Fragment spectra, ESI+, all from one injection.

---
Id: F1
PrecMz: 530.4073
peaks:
  102.092: 3
  107.048: 2
  121.012: 3
  179.107: 2
  195.851: 2
  204.088: 2
  228.232: 100  # C14H30NO+
  229.235: 9
  298.902: 2
  333.271: 2
  339.894: 2
  474.801: 2
  513.757: 2
  530.406: 69  # precursor
Result: Best ion formula, uncertain: C29H56NO7+. RT = 680 s

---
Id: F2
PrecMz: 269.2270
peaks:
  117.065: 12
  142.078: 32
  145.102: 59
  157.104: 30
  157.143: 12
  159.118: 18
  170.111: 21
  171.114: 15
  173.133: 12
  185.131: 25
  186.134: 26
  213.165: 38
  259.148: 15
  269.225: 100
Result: The ion is C20H29+. RT = 666 s

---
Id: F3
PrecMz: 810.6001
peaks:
  146.987: 7
  184.072: 100  # C5H15NO4P+
  185.074: 8
  259.933: 8
  284.065: 8
  286.307: 7  # C18H40NO+
  420.287: 10
  488.291: 8
  679.919: 7
  703.340: 8
  766.939: 10
  806.561: 10
  806.654: 8
  810.601: 16  # precursor
Result: Likely the lipid PC 38:4 (C46H84NO8P, [M+H]+). RT = 691 s

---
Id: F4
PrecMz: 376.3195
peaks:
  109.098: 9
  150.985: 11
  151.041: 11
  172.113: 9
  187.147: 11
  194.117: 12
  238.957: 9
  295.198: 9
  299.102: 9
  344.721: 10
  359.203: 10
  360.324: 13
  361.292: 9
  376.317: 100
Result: Best ion formula, uncertain: C24H42NO2+. A better scan would help confirm this. RT = 704 s

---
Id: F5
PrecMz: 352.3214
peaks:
  135.115: 17  # C10H15+
  137.129: 10
  180.147: 12
  184.071: 12
  195.176: 13  # C13H23O+
  212.203: 9  # C13H26NO+
  264.266: 12  # C18H34N+
  267.164: 20
  303.183: 12
  317.284: 9  # C22H37O+
  335.294: 100  # C22H39O2+
  336.300: 21
  350.275: 9
  352.321: 63  # precursor
Result: Best ion formula, uncertain: C22H42NO2+. RT = 672 s

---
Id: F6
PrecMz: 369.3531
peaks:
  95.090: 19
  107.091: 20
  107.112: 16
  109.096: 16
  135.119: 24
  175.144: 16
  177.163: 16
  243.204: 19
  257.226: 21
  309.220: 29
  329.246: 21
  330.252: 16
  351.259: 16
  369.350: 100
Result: The ion is C27H45+. A better scan would help confirm this. Much of the strong signal is not assigned to this ion. RT = 678 s

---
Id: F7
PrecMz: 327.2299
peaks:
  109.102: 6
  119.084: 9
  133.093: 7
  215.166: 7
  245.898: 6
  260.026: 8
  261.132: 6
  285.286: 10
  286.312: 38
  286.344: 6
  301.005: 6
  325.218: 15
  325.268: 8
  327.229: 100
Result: The ion is C20H32NaO2+. This ion alone may not settle the call. RT = 634 s

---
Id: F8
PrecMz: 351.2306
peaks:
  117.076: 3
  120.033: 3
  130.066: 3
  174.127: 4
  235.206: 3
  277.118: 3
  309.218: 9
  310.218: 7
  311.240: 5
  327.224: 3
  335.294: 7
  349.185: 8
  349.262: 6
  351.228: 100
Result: Best ion formula, uncertain: C22H32NaO2+. This ion alone may not settle the call. RT = 697 s

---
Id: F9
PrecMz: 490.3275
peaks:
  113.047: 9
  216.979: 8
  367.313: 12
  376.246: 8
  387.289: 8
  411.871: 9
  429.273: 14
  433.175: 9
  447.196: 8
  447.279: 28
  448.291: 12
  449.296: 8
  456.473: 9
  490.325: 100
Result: The ion is C23H50NNaO6P+. A better scan would help confirm this. RT = 617 s

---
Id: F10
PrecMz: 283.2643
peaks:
  121.102: 17  # C9H13+
  125.095: 17  # C8H13O+
  135.117: 27  # C10H15+
  139.111: 24  # C9H15O+
  149.132: 28  # C11H17+
  153.126: 19  # C10H17O+
  163.148: 32
  167.142: 25  # C11H19O+
  177.162: 28
  191.180: 31
  195.173: 23  # C13H23O+
  247.241: 100  # C18H31+
  248.244: 16
  265.252: 62  # C18H33O+
Result: Tentatively the lipid FA 18:1 (C18H34O2, [M+H]+). RT = 619 s

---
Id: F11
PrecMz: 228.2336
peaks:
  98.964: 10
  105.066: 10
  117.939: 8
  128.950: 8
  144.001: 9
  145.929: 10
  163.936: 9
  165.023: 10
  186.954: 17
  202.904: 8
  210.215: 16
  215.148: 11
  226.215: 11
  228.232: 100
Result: Best ion formula, uncertain: C14H30NO+. A better scan would help confirm this. RT = 700 s

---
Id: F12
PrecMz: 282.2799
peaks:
  96.085: 5
  102.094: 10
  116.106: 11  # C6H14NO+
  121.104: 8
  157.101: 6
  158.073: 8
  197.019: 5
  200.200: 60  # C12H26NO+
  201.204: 8
  231.119: 6
  247.245: 5
  267.171: 5
  280.261: 5
  282.280: 100  # precursor
Result: Likely formula C18H35NO ([M+H]+, ion C18H36NO+). RT = 675 s

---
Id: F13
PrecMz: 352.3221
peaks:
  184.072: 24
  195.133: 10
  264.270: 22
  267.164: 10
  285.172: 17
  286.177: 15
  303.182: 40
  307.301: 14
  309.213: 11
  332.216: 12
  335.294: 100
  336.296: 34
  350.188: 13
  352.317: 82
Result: Best ion formula, uncertain: C22H42NO2+. RT = 673 s

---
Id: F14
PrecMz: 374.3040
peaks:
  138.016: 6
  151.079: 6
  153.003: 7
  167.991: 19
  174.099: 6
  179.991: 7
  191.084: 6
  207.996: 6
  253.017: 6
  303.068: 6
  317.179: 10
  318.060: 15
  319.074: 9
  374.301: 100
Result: Best ion formula, uncertain: C22H41NNaO2+. This ion alone may not settle the call. RT = 669 s

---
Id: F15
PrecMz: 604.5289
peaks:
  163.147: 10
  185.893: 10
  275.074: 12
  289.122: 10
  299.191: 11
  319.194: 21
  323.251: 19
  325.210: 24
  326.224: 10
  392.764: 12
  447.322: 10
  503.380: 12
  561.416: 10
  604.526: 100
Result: The ion is C36H71NNaO4+. This ion alone may not settle the call. RT = 710 s

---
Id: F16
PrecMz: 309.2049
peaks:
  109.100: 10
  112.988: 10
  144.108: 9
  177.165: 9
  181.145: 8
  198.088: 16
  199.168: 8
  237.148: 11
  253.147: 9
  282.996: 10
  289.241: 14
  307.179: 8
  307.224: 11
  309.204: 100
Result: Best ion formula, uncertain: C16H30NaO4+. A better scan would help confirm this. RT = 634 s

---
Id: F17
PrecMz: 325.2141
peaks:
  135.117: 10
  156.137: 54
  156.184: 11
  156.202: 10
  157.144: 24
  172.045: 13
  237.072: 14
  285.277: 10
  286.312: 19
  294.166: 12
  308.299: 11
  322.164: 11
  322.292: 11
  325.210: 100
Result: The ion is C20H30NaO2+. This ion alone may not settle the call. Much of the strong signal is not assigned to this ion. RT = 666 s

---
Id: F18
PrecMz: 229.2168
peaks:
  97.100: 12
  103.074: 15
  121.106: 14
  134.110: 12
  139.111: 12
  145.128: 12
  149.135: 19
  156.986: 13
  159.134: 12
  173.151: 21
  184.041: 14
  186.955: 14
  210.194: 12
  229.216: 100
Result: Best ion formula, uncertain: C14H29O2+. Much of the strong signal is not assigned to this ion. RT = 673 s

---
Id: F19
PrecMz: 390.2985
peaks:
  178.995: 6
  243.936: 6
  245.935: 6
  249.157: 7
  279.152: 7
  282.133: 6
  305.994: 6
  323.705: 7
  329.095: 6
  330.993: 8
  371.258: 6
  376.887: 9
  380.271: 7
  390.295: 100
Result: Best ion formula, uncertain: C22H41NNaO3+. This ion alone may not settle the call. RT = 637 s

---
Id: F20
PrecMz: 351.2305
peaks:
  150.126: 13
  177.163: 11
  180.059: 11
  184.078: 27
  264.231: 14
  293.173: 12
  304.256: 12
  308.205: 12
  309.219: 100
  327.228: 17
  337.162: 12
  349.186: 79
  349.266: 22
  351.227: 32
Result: The ion is C22H32NaO2+. This ion alone may not settle the call. Much of the strong signal is not assigned to this ion. RT = 702 s

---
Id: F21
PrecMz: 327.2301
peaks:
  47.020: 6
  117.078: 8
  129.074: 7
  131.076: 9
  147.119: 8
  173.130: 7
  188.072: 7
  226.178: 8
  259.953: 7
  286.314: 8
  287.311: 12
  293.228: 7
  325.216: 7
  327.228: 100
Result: The ion is C20H32NaO2+. This ion alone may not settle the call. RT = 704 s

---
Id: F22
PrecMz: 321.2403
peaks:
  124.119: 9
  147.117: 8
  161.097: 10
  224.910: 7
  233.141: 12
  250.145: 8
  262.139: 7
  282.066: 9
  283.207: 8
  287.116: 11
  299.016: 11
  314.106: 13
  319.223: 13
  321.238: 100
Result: Best ion formula, uncertain: C20H33O3+. A better scan would help confirm this. RT = 627 s

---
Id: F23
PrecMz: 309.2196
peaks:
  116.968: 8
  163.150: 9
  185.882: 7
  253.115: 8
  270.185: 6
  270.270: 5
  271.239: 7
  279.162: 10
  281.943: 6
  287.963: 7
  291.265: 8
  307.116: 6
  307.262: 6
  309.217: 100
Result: Best ion formula, uncertain: C20H30NaO+. This ion alone may not settle the call. RT = 703 s

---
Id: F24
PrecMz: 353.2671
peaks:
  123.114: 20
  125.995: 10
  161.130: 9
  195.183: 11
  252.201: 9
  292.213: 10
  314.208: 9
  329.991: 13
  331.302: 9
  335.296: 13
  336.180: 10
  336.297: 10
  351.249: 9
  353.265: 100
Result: Best ion formula, uncertain: C21H37O4+. The call may need more than this one scan. RT = 693 s

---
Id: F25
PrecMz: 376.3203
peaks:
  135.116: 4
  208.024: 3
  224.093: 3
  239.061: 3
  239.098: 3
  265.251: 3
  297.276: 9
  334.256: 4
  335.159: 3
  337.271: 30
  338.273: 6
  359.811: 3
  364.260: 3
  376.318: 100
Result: Best ion formula, uncertain: C24H42NO2+. A better scan would help confirm this. RT = 713 s

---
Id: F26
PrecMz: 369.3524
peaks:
  95.087: 20  # C7H11+
  105.069: 23  # C8H9+
  109.100: 28  # C8H13+
  121.101: 17  # C9H13+
  133.101: 17  # C10H13+
  135.118: 21  # C10H15+
  145.101: 17  # C11H13+
  147.118: 44  # C11H15+
  149.131: 26  # C11H17+
  161.133: 27  # C12H17+
  193.196: 16  # C14H25+
  203.180: 16  # C15H23+
  215.177: 14  # C16H23+
  369.352: 100  # precursor
Result: Tentatively Cholesterol, CC(C)CCCC(C)C1CCC2C3CC=C4CC(O)CCC4(C)C3CCC12C or a related isomer (C27H46O, [M+H-H2O]+). Class: Steroids and steroid derivatives. RT = 683 s.
Structure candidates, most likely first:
  5beta-cholestane-3alpha,7alpha-diol, CC(C)CCCC(C)C1CCC2C3C(O)CC4CC(O)CCC4(C)C3CCC12C as [M+H-2H2O]+ (0.04)
  Cholesterol, CC(C)CCCC(C)C1CCC2C3CC=C4CC(O)CCC4(C)C3CCC12C as [M+H-H2O]+ (0.03)
  5-beta-cholestan-3-beta,6-beta-diol, CC(C)CCCC(C)C1CCC2C3CC(O)C4CC(O)CCC4(C)C3CCC12C as [M+H-2H2O]+ (0.03)
  other (0.90)

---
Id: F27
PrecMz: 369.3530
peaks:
  105.070: 7  # C8H9+
  109.103: 9  # C8H13+
  133.102: 7  # C10H13+
  135.117: 14  # C10H15+
  147.116: 26  # C11H15+
  149.132: 13  # C11H17+
  161.133: 25  # C12H17+
  175.148: 18  # C13H19+
  189.163: 14  # C14H21+
  201.161: 7  # C15H21+
  215.181: 7  # C16H23+
  259.242: 9  # C19H31+
  367.197: 18
  369.350: 100  # precursor
Result: The ion is C27H45+. Class: Steroids and steroid derivatives. RT = 697 s.
Structure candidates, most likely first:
  5-beta-cholestan-3-beta,6-beta-diol, CC(C)CCCC(C)C1CCC2C3CC(O)C4CC(O)CCC4(C)C3CCC12C as [M+H-2H2O]+ (0.07)
  5beta-cholestane-3alpha,7alpha-diol, CC(C)CCCC(C)C1CCC2C3C(O)CC4CC(O)CCC4(C)C3CCC12C as [M+H-2H2O]+ (0.04)
  CC(C)CCCCCC1CCC2C3CC=C4CC(O)CCC4(C)C3CCC12C as [M+H-H2O]+ (0.03)
  CCCCCCC(C)C1CCC2C3CC=C4CC(O)CCC4(C)C3CCC12C as [M+H-H2O]+ (0.03)
  other (0.83)

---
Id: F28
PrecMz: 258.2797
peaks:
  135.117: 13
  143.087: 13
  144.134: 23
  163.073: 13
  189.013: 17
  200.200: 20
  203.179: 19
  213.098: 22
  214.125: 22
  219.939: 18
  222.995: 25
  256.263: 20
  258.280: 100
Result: Best ion formula, uncertain: C16H36NO+. A better scan would help confirm this. RT = 662 s

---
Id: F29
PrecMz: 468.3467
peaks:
  98.983: 7  # H4O4P+
  124.016: 8  # C2H7NO3P+
  155.009: 6  # C3H8O5P+
  169.201: 5
  200.205: 6
  270.305: 5
  283.262: 6  # C18H35O2+
  327.326: 35  # C21H43O2+
  328.331: 7
  425.302: 100  # C21H46O6P+
  426.304: 23
  450.332: 30  # C23H49NO5P+
  451.335: 7
  468.344: 93  # precursor
Result: Likely the lipid LPE O-18:0 (C23H50NO6P, [M+H]+). A better scan would help confirm this. RT = 617 s

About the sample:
Organism or sample type: Actinomyces sp. XH001
Instrument: maXis
Preparation in this study: Biofilm ethyl acetate extraction, then acetonitrile/methanol; UHPLC Kinetex C18 with maXis qTOF, positive ESI, m/z 100-2000, data-dependent MS/MS.
Material: biofilm extract
Study: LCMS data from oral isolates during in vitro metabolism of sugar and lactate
